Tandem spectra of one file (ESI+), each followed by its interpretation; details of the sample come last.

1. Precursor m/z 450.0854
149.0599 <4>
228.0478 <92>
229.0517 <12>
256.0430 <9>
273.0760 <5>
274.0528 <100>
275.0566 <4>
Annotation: Losses from the precursor: C6H8O6 to 274.0528. Candidate ion formulas, none certain: C20H20NO9S+, score 0.86. Assuming C20H20NO9S+: main product ions: 274.0528 C14H12NO3S+, 273.0760 C15H13O5+, 256.0430 C14H10NO2S+, 228.0478 C13H10NOS+, 149.0599 C9H9O2+. Retention 3.2 min.

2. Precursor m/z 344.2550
86.0965 <100> C5H12N+
113.0650 <4>
123.1015 <4>
199.1803 <64> C11H23N2O+
227.1753 <23> C12H23N2O2+
250.9379 <7>
264.7641 <5>
Annotation: Tentatively Leu-Ile-Val, CCC(C)C(NC(=O)C(N)CC(C)C)C(=O)NC(C(=O)O)C(C)C or a related isomer (C17H33N3O4, [M+H]+). Retention 3.2 min.
Candidates for C17H33N3O4 [M+H]+, with the chance of each: Ile-Ile-Val, CCC(C)C(N)C(=O)NC(C(=O)NC(C(=O)O)C(C)C)C(C)CC 18% | Leu-Ile-Val, CCC(C)C(NC(=O)C(N)CC(C)C)C(=O)NC(C(=O)O)C(C)C 7% | Ile-Leu-Val, CCC(C)C(N)C(=O)NC(CC(C)C)C(=O)NC(C(=O)O)C(C)C 7% | Leu-Leu-Val, CC(C)CC(N)C(=O)NC(CC(C)C)C(=O)NC(C(=O)O)C(C)C 5% | something else 63%

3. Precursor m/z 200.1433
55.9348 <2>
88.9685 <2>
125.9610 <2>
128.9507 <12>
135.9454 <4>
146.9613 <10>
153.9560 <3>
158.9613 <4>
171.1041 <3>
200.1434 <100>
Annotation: Reads as inorganic or metal-containing ion. Retention 3.3 min.

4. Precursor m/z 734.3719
70.0654 <80> C4H8N+
72.0810 <15> C4H10N+
155.0814 <56> C7H11N2O2+
166.0863 <22> C9H12NO2+
201.1230 <32> C9H17N2O3+
229.1184 <25> C10H17N2O4+
235.1068 <21>
242.1139 <34>
253.1179 <19> C12H17N2O4+
407.1923 <100>
Annotation: Likely formula C34H51N7O11 ([M+H]+, ion C34H52N7O11+). Likely class: Carboxylic acids and derivatives. Retention 3.3 min.
Candidates for C34H51N7O11 [M+H]+, with the chance of each: CC(C)CC(NC(=O)C(N)CC(=O)O)C(=O)NC(C(=O)N1CCCC1C(=O)NCC(=O)NC(CO)C(=O)NC(Cc1ccccc1)C(=O)O)C(C)C (in silico) 7% | CCC(C)C(NC(=O)C(N)CC(=O)O)C(=O)NC(C(=O)N1CCCC1C(=O)NCC(=O)NC(CO)C(=O)NC(Cc1ccccc1)C(=O)O)C(C)C (in silico) 3% | something else 90%

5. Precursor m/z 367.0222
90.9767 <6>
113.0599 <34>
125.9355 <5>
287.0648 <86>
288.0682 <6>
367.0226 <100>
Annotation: Losses from the precursor: SO3 to 287.0648. Low-mass fragments fit 113.0599 C6H9O2+. Candidate ion formulas, none certain: C17H16ClO3S2+, score 0.09. Retention 3.4 min.

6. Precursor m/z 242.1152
135.0807 <16> C9H11O+
181.0858 <100> C11H12NNa+•
182.0894 <26>
242.1160 <46> C13H17NNaO2+ (precursor)
Annotation: Ion formula probably C13H17NNaO2+. This ion alone may not settle the call. Retention 3.7 min.

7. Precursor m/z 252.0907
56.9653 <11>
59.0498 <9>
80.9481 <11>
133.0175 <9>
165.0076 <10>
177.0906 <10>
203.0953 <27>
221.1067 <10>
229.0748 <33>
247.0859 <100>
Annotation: Low-mass fragments fit 59.0498 C3H7O+. Retention 4.0 min.

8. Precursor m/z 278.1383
80.9481 <8>
204.0441 <7>
213.9231 <9>
242.1182 <16> C15H16NO2+
244.0961 <6> C14H14NO3+
260.1279 <100> C15H18NO3+
261.1320 <8>
262.1074 <17> C14H16NO4+
263.1110 <7>
278.1385 <36> C15H20NO4+ (precursor)
Annotation: Ion formula probably C15H20NO4+. Retention 4.1 min.

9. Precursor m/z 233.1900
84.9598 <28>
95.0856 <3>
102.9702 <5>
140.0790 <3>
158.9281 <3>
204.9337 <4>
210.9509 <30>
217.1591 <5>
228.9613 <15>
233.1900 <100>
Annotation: Ion formula probably C16H25O+. This ion alone may not settle the call. Retention 4.3 min.

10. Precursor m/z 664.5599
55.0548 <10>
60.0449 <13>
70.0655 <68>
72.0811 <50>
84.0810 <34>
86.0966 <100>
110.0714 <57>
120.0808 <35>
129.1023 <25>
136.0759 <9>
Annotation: Low-mass fragments fit 136.0759 C8H10NO+, 129.1023 C6H13N2O+, 120.0808 C8H10N+, 110.0714 C5H8N3+, 86.0966 C5H12N+, 84.0810 C5H10N+, 72.0811 C4H10N+, 70.0655 C4H8N+, 60.0449 C2H6NO+, 55.0548 C4H7+. Often a marker: 120.0808 (phenylalanine immonium), 110.0714 (histidine immonium), 86.0966 (leucine or isoleucine immonium); isomers are possible. Retention 4.4 min.

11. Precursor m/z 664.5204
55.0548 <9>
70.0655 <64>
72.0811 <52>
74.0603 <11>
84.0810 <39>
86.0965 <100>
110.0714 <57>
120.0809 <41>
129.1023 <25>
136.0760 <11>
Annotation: Low-mass fragments fit 136.0760 C8H10NO+, 129.1023 C6H13N2O+, 120.0809 C8H10N+, 110.0714 C5H8N3+, 86.0965 C5H12N+, 84.0810 C5H10N+, 74.0603 C3H8NO+, 72.0811 C4H10N+, 70.0655 C4H8N+, 55.0548 C4H7+. Often a marker: 120.0809 (phenylalanine immonium), 110.0714 (histidine immonium), 86.0965 (leucine or isoleucine immonium); isomers are possible. Retention 4.4 min.

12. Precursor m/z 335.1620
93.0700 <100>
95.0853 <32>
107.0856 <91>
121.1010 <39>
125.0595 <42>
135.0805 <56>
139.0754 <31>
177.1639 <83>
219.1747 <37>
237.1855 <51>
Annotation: Losses from the precursor: H3PO4 to 237.1855. Low-mass fragments fit 135.0805 C9H11O+, 121.1010 C9H13+, 107.0856 C8H11+, 95.0853 C7H11+, 93.0700 C7H9+. Candidate ion formulas, none certain: C15H28O6P+, score 0.35. Retention 4.4 min.

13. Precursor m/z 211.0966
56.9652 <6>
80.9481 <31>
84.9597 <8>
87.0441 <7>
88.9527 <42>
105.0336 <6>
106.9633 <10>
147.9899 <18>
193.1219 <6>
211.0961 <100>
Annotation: Low-mass fragments fit 87.0441 C4H7O2+. Retention 4.4 min.

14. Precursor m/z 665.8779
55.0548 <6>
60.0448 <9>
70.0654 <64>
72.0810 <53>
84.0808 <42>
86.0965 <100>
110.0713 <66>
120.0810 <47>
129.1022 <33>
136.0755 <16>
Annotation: Low-mass fragments fit 129.1022 C6H13N2O+, 120.0810 C8H10N+, 110.0713 C5H8N3+, 86.0965 C5H12N+, 84.0808 C5H10N+, 72.0810 C4H10N+, 70.0654 C4H8N+, 60.0448 C2H6NO+, 55.0548 C4H7+. Often a marker: 120.0810 (phenylalanine immonium), 110.0713 (histidine immonium), 86.0965 (leucine or isoleucine immonium); isomers are possible. Retention 4.5 min.

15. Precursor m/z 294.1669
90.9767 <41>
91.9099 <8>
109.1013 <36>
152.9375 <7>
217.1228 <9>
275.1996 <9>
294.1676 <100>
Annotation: The ion is C14H25NNaO4+. This ion alone may not settle the call. Retention 4.8 min.

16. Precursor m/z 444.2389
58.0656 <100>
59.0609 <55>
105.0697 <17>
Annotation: Low-mass fragments fit 105.0697 C8H9+, 59.0609 C2H7N2+, 58.0656 C3H8N+. Candidate ion formulas, none certain: C26H30N5O2+, score 0.29. Retention 5.1 min.

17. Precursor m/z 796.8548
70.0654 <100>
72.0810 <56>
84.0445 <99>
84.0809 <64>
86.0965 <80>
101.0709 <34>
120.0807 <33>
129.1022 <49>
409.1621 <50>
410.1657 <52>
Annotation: Low-mass fragments fit 129.1022 C6H13N2O+, 120.0807 C8H10N+, 101.0709 C4H9N2O+, 86.0965 C5H12N+, 84.0809 C5H10N+, 84.0445 C4H6NO+, 72.0810 C4H10N+, 70.0654 C4H8N+. Often a marker: 120.0807 (phenylalanine immonium), 84.0809 (lysine or pipecolate immonium), 84.0445 (glutamate or glutamine fragment); isomers are possible. Retention 5.3 min.

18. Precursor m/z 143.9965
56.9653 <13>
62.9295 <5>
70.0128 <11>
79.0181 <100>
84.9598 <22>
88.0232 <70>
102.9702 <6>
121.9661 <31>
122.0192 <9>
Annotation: Reads as inorganic or metal-containing ion. This scan alone may not settle the call. Retention 5.3 min.

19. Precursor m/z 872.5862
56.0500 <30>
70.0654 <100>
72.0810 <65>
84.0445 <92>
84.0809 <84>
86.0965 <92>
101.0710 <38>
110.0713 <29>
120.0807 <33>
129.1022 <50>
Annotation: Low-mass fragments fit 129.1022 C6H13N2O+, 120.0807 C8H10N+, 110.0713 C5H8N3+, 101.0710 C4H9N2O+, 86.0965 C5H12N+, 84.0809 C5H10N+, 84.0445 C4H6NO+, 72.0810 C4H10N+, 70.0654 C4H8N+, 56.0500 C3H6N+. Often a marker: 120.0807 (phenylalanine immonium), 110.0713 (histidine immonium), 86.0965 (leucine or isoleucine immonium); isomers are possible. Retention 5.3 min.

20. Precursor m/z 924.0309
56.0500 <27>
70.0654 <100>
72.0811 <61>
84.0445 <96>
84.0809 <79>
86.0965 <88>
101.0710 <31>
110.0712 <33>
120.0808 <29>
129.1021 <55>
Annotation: Low-mass fragments fit 120.0808 C8H10N+, 110.0712 C5H8N3+, 101.0710 C4H9N2O+, 86.0965 C5H12N+, 84.0809 C5H10N+, 84.0445 C4H6NO+, 72.0811 C4H10N+, 70.0654 C4H8N+, 56.0500 C3H6N+. Often a marker: 120.0808 (phenylalanine immonium), 110.0712 (histidine immonium), 86.0965 (leucine or isoleucine immonium); isomers are possible. Retention 5.3 min.

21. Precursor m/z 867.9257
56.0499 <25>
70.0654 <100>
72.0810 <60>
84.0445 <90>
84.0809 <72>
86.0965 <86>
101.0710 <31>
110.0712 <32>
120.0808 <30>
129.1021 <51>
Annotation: Low-mass fragments fit 120.0808 C8H10N+, 110.0712 C5H8N3+, 101.0710 C4H9N2O+, 86.0965 C5H12N+, 84.0809 C5H10N+, 84.0445 C4H6NO+, 72.0810 C4H10N+, 70.0654 C4H8N+, 56.0499 C3H6N+. Often a marker: 120.0808 (phenylalanine immonium), 110.0712 (histidine immonium), 86.0965 (leucine or isoleucine immonium); isomers are possible. Retention 5.3 min.

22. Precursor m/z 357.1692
85.0285 <10> C4H5O2+
90.9767 <20>
105.0699 <100> C8H9+
121.0650 <6> C8H9O+
220.9342 <11>
Annotation: Likely formula C21H24O5 ([M+H]+, ion C21H25O5+). Retention 5.4 min.
Candidates for C21H24O5 [M+H]+, with the chance of each: Cc1ccc(C2OC(CO)C3OC(c4ccc(C)cc4)OCC3O2)cc1 (in silico) 14% | something else 86%

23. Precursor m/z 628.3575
86.0965 <18> C5H12N+
104.1070 <100> C5H14NO+
146.9817 <11> C2H5NaO4P+
427.2814 <7>
445.2942 <6>
551.2745 <11>
569.2852 <20> C27H47NaO9P+
Annotation: Tentatively the lipid PC 22:2;O (C30H56NO9P, [M+Na]+). Retention 5.5 min.

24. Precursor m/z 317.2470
95.0856 <8> C7H11+
97.0648 <93> C6H9O+
109.0648 <80> C7H9O+
109.1011 <7> C8H13+
121.1011 <7> C9H13+
177.1270 <6> C12H17O+
273.2202 <6> C19H29O+
281.2252 <9> C21H29+
299.2364 <15> C21H31O+
317.2472 <100> C21H33O2+ (precursor)
Annotation: [M+H]+ of C21H32O2; best candidate, uncertain: 20-hydroxypregn-4-en-3-one, CC(O)C1CCC2C3CCC4=CC(=O)CCC4(C)C3CCC12C. Likely class: Steroids and steroid derivatives. Retention 5.5 min.
Candidates for C21H32O2 [M+H]+, with the chance of each: 20-hydroxypregn-4-en-3-one, CC(O)C1CCC2C3CCC4=CC(=O)CCC4(C)C3CCC12C 56% | Calusterone, CC1CC2=CC(=O)CCC2(C)C2CCC3(C)C(CCC3(C)O)C12 7% | CC1CC2=CC(=O)CCC2(C)C2CCC3(C)C(O)CCC3C12C 4% | something else 33%

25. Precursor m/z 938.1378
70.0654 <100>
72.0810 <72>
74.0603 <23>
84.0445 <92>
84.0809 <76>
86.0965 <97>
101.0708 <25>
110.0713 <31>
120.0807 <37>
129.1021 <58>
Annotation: Low-mass fragments fit 120.0807 C8H10N+, 110.0713 C5H8N3+, 101.0708 C4H9N2O+, 86.0965 C5H12N+, 84.0809 C5H10N+, 84.0445 C4H6NO+, 74.0603 C3H8NO+, 72.0810 C4H10N+, 70.0654 C4H8N+. Often a marker: 120.0807 (phenylalanine immonium), 110.0713 (histidine immonium), 86.0965 (leucine or isoleucine immonium); isomers are possible. Retention 5.7 min.

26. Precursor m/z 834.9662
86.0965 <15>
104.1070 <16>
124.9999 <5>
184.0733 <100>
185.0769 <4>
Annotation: Low-mass fragments fit 104.1070 C5H14NO+, 86.0965 C5H12N+. Often a marker: 104.1070 (choline); isomers are possible. Retention 5.8 min.

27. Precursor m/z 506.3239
86.0965 <23> C5H12N+
104.1069 <86> C5H14NO+
184.0733 <100> C5H15NO4P+
488.3134 <8> C25H47NO6P+
506.3240 <13> C25H49NO7P+ (precursor)
Annotation: Likely formula C25H48NO7P ([M+H]+, ion C25H49NO7P+). Likely class: Glycerophospholipids. Retention 5.8 min.

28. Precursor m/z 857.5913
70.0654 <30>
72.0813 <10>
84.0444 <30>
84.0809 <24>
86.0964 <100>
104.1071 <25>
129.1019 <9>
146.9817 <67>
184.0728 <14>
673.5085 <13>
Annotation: Low-mass fragments fit 104.1071 C5H14NO+, 86.0964 C5H12N+, 84.0809 C5H10N+, 84.0444 C4H6NO+, 72.0813 C4H10N+, 70.0654 C4H8N+. Often a marker: 104.1071 (choline), 84.0809 (lysine or pipecolate immonium), 84.0444 (glutamate or glutamine fragment); isomers are possible. Retention 5.9 min.

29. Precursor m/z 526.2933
62.0605 <28> C2H8NO+
67.0544 <27> C5H7+
79.0543 <22> C6H7+
81.0700 <22> C6H9+
91.0543 <27> C7H7+
93.0698 <29> C7H9+
119.0858 <20> C9H11+
140.0682 <38>
385.2736 <100> C25H37O3+
485.1458 <87>
Annotation: Ion formula probably C27H45NO7P+. Likely class: Glycerophospholipids. Retention 5.9 min.

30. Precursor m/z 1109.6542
86.0965 <51> C5H12N+
104.1069 <17> C5H14NO+
146.9818 <100> C2H5NaO4P+
383.2556 <8>
483.2487 <12>
507.2479 <21>
531.2480 <12>
542.3214 <16>
566.3219 <24>
590.3222 <10>
Annotation: Ion formula probably C56H100N2NaO14P2+. Likely class: Glycerophospholipids. Retention 6.0 min.
